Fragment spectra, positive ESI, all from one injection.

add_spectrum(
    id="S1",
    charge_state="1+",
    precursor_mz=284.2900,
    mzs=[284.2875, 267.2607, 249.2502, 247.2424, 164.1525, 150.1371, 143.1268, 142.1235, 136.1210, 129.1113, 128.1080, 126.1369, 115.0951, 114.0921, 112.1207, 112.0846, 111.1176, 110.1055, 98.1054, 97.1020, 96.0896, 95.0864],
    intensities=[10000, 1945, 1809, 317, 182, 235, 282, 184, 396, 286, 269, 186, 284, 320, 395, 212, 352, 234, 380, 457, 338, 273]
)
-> Unknown. Eluted at 31.9 min.

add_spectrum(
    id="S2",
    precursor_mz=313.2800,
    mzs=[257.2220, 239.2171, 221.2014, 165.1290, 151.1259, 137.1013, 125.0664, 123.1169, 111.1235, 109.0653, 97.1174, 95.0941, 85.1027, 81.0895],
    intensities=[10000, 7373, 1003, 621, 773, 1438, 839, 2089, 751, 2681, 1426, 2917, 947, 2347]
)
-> Small ions: 109.0653 C7H9O+. Eluted at 32.0 min.

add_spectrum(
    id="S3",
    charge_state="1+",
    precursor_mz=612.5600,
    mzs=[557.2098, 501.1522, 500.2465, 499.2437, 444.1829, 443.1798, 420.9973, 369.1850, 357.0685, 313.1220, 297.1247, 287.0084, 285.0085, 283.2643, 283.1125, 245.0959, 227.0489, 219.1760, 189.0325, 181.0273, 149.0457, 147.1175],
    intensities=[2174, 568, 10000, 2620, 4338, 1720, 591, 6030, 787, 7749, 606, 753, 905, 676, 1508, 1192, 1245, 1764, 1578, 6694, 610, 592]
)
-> Small ions: 149.0457 C5H9O5+, 147.1175 C11H15+. Eluted at 32.2 min.

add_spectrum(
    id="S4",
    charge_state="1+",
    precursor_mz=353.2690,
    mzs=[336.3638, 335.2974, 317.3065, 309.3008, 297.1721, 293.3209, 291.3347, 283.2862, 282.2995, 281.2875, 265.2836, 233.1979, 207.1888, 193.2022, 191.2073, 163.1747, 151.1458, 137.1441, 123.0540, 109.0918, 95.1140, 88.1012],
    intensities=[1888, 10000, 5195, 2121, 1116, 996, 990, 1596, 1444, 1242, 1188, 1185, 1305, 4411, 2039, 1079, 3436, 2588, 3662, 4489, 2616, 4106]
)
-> Unknown. Eluted at 32.2 min.

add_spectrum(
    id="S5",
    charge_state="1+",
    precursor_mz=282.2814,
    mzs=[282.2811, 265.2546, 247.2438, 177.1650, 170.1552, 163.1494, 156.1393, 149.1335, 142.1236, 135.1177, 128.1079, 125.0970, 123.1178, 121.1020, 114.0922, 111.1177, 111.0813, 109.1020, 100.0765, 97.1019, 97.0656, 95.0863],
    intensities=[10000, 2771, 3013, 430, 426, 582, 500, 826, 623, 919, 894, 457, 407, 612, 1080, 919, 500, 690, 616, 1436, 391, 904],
    label=["C18H36NO+ precursor", "C18H33O+ (NH3 lost)", "C18H31+ (H2O + NH3 lost)", "", "C10H20NO+ (C8H16 lost)", "", "C9H18NO+ (C9H18 lost)", "C11H17+ (C7H19NO lost)", "C8H16NO+ (C10H20 lost)", "C10H15+ (C8H21NO lost)", "C7H14NO+ (C11H22 lost)", "C8H13O+ (C10H23N lost)", "C9H15+ (C9H21NO lost)", "C9H13+ (C9H23NO lost)", "C6H12NO+ (C12H24 lost)", "C8H15+ (C10H21NO lost)", "C7H11O+ (C11H25N lost)", "C8H13+ (C10H23NO lost)", "C5H10NO+ (C13H26 lost)", "C7H13+ (C11H23NO lost)", "C6H9O+ (C12H27N lost)", "C7H11+ (C11H25NO lost)"]
)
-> A weak lead: FA 18:1 amide, C18H35NO, [M+H]+. Eluted at 32.3 min.

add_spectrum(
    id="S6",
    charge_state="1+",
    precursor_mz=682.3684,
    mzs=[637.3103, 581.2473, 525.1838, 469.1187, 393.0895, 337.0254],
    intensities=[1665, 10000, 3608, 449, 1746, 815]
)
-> Precursor loses C2H7N to 637.3103. Ranked ion formulas (unconfirmed): C35H56NO10S+ (91% of fragment height). Eluted at 32.4 min.

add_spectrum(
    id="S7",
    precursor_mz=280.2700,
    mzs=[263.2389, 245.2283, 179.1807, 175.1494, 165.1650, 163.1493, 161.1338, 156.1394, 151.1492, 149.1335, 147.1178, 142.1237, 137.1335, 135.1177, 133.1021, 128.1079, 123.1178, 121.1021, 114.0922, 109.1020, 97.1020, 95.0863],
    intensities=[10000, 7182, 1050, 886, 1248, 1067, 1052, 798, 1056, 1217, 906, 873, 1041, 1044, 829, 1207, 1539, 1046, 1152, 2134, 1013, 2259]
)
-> No confident match or formula. Eluted at 32.5 min.

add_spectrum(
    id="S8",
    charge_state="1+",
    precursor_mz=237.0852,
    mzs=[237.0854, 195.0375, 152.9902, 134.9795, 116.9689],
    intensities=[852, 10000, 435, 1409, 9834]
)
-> Probably not a sample metabolite as such: calcium adduct ion, CaC8H21O3S+. Eluted at 32.5 min.

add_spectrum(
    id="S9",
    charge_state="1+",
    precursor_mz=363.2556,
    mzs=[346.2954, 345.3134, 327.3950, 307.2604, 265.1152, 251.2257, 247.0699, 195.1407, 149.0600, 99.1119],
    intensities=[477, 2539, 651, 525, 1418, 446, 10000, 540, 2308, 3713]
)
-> Ion formula C22H35O4+; adduct and structure open. A better scan would help confirm this. Some main peaks are unassigned, so the spectrum may be mixed. Eluted at 32.6 min.

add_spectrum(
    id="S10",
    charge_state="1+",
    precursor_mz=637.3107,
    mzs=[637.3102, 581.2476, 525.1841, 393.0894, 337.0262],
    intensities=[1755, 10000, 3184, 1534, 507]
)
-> Precursor loses C4H8 to 581.2476. Ranked ion formulas (unconfirmed): C28H46N4NaO11+ (100% of fragment height). Eluted at 32.7 min.

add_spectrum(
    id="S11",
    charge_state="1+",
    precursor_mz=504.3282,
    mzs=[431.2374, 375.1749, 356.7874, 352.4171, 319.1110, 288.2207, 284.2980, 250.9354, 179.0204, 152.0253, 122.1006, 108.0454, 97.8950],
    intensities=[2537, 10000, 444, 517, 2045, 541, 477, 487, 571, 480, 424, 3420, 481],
    label=["C25H36O4P+ (C4H11N lost)", "C21H28O4P+ (C8H19N lost)", "", "", "C17H20O4P+ (C12H27N lost)", "", "C18H38NO+", "", "", "", "", "", ""]
)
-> Tentative composition C29H47NO4P+. Eluted at 32.8 min.

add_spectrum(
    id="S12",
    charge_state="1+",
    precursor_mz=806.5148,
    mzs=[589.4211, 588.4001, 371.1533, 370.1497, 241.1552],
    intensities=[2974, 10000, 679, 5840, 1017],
    label=["", "C40H50N3O+", "", "C27H18N2+•", "C10H22N2NaO3+"]
)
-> Likely formula C48H69N3O6 ([M+Na]+, ion C48H69N3NaO6+). Likely class: Benzene and substituted derivatives. A better scan would help confirm this. Eluted at 32.9 min.
Candidates for C48H69N3O6 [M+Na]+, with the chance of each: 0.30 Irganox 3114, CC(C)(C)c1cc(Cn2c(=O)n(Cc3cc(C(C)(C)C)c(O)c(C(C)(C)C)c3)c(=O)n(Cc3cc(C(C)(C)C)c(O)c(C(C)(C)C)c3)c2=O)cc(C(C)(C)C)c1O | 0.70 other

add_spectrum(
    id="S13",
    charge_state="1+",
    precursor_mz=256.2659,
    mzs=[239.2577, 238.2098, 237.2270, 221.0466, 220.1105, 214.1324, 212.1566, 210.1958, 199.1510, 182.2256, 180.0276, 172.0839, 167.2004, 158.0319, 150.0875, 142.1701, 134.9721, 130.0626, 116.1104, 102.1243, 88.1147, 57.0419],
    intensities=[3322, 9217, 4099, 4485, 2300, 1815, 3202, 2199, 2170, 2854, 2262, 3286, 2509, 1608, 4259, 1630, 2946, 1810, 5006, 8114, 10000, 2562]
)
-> Tentative composition C16H34NO+. Eluted at 33.0 min.

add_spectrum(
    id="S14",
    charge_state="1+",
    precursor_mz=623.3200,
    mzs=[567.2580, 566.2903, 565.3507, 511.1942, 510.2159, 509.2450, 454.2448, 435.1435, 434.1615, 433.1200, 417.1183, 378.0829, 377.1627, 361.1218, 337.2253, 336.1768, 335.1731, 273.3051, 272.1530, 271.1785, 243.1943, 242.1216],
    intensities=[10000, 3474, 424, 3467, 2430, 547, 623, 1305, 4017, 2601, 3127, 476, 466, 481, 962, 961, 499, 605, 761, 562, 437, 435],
    label=["C25H40N2NaO11+ (C4H8 lost)", "", "", "C21H32N2NaO11+ (C8H16 lost)", "", "", "C21H37NNaO8+ (C8H11NO3 lost)", "", "", "", "C16H21N2O11+", "C15H17NNaO9+", "C20H25O7+", "", "C16H33O7+", "C25H22N+", "C15H27O8+", "", "", "", "", ""]
)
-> Tentatively CC(C)(C)OC(=O)CCOCCOCCN(CCOCCOCCC(=O)OC(C)(C)C)C(=O)CCN1C(=O)C=CC1=O (C29H48N2O11, [M+Na]+). Eluted at 33.1 min.
Candidates for C29H48N2O11 [M+Na]+, with the chance of each: 0.50 CC(C)(C)OC(=O)CCOCCOCCN(CCOCCOCCC(=O)OC(C)(C)C)C(=O)CCN1C(=O)C=CC1=O | 0.50 other

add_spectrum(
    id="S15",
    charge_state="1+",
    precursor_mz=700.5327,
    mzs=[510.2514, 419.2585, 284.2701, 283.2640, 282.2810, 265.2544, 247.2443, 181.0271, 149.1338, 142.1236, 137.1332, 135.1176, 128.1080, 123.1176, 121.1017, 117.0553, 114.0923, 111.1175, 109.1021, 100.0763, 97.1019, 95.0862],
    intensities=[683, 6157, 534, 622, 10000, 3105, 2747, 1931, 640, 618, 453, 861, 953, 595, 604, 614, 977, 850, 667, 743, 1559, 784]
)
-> Ranked ion formulas (unconfirmed): C39H75NO7P+ (93% of fragment height). The first would be C39H74NO7P as [M+H]+. Under C39H75NO7P+: assigned ions: 419.2585 C21H40O6P+, 282.2810 C18H36NO+, 265.2544 C18H33O+, 247.2443 C18H31+, 181.0271 C5H10O5P+, 149.1338 C11H17+, 142.1236 C8H16NO+, 137.1332 C10H17+, 135.1176 C10H15+, 128.1080 C7H14NO+, 123.1176 C9H15+, 121.1017 C9H13+, 117.0553 C5H9O3+, 114.0923 C6H12NO+, 111.1175 C8H15+, 109.1021 C8H13+, 100.0763 C5H10NO+, 97.1019 C7H13+, 95.0862 C7H11+. Eluted at 33.2 min.

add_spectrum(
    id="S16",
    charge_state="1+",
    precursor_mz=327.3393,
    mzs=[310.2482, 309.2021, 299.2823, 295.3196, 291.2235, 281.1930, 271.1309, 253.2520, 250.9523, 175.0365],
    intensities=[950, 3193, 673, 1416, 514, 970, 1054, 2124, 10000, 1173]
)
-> Ion formula C20H43N2O+; adduct and structure open. A better scan would help confirm this. Some main peaks are unassigned, so the spectrum may be mixed. Eluted at 33.4 min.

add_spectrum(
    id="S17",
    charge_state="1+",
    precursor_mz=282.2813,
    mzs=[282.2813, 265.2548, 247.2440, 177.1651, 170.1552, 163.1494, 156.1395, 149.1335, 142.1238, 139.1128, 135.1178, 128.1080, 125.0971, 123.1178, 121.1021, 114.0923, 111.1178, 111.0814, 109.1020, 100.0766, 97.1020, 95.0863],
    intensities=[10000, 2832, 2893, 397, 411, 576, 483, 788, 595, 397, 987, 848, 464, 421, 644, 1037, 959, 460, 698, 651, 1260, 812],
    label=["C18H36NO+ precursor", "C18H33O+ (NH3 lost)", "C18H31+ (H2O + NH3 lost)", "", "C10H20NO+ (C8H16 lost)", "", "C9H18NO+ (C9H18 lost)", "C11H17+ (C7H19NO lost)", "C8H16NO+ (C10H20 lost)", "C9H15O+ (C9H21N lost)", "C10H15+ (C8H21NO lost)", "C7H14NO+ (C11H22 lost)", "C8H13O+ (C10H23N lost)", "C9H15+ (C9H21NO lost)", "C9H13+ (C9H23NO lost)", "C6H12NO+ (C12H24 lost)", "C8H15+ (C10H21NO lost)", "C7H11O+ (C11H25N lost)", "C8H13+ (C10H23NO lost)", "C5H10NO+ (C13H26 lost)", "C7H13+ (C11H23NO lost)", "C7H11+ (C11H25NO lost)"]
)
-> A weak lead: FA 18:1 amide, C18H35NO, [M+H]+. Eluted at 33.4 min.

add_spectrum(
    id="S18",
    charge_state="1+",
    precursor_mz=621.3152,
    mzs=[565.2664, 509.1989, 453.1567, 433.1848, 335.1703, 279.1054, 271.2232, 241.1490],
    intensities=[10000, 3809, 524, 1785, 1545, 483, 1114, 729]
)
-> Ion formula C33H51O7P2+; adduct and structure open. A better scan would help confirm this. Eluted at 33.4 min.

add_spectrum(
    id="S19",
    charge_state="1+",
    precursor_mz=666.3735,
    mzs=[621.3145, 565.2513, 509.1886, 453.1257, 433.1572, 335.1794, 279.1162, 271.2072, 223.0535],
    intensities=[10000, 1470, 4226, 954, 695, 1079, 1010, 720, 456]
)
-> Precursor loses C2H7N to 621.3145. Ranked ion formulas (unconfirmed): C29H57NNaO14+ (100% of fragment height). Eluted at 33.4 min.

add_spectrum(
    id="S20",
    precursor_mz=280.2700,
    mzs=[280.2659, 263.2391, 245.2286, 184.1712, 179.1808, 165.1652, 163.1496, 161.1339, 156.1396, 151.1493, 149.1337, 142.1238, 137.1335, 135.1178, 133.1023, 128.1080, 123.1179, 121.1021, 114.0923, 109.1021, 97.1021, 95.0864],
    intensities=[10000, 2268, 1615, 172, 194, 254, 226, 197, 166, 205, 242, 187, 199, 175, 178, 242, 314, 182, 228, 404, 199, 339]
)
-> No annotation. Eluted at 33.6 min.

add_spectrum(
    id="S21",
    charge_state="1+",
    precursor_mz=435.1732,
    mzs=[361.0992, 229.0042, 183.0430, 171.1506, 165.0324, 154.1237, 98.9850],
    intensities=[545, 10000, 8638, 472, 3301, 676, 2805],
    label=["C15H23O6P2+ (C4H10O lost)", "C5H11O6P2+", "", "", "C5H10O4P+", "", "H4O4P+"]
)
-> Likely formula C19H32O7P2 ([M+H]+, ion C19H33O7P2+). Eluted at 33.8 min.
Candidates for C19H32O7P2 [M+H]+, with the chance of each: 0.18 CC(C)(C)c1ccc(OP2OCC(CO)(COP(O)O)CO2)c(C(C)(C)C)c1 (in silico) | 0.82 other

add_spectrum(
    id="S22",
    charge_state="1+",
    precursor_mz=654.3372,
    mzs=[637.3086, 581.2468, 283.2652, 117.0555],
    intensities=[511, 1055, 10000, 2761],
    label=["C33H51O8P2+ (NH3 lost)", "C29H43O8P2+ (C4H11N lost)", "C18H35O2+", "C5H9O3+"]
)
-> Tentative composition C33H54NO8P2+. The call may need more than this one scan. Eluted at 33.8 min.
Candidates for C33H50O8P2 [M+NH4]+, with the chance of each: 0.25 CC(C)(C)c1ccc(OP2(=O)OCC3(CO2)COP(=O)(Oc2ccc(C(C)(C)C)cc2C(C)(C)C)OC3)c(C(C)(C)C)c1 | 0.75 other

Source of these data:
Sample origin: Mus musculus
Acquired on: LTQ Orbitrap Velos
Preparation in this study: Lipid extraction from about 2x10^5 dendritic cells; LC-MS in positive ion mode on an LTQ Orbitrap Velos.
Run details: method: lipidomics, positive mode, LTQ Orbitrap Velos; treatment: West Nile virus wild type (WNV-NY); time: 8 h; material: dendritic cells
Dataset: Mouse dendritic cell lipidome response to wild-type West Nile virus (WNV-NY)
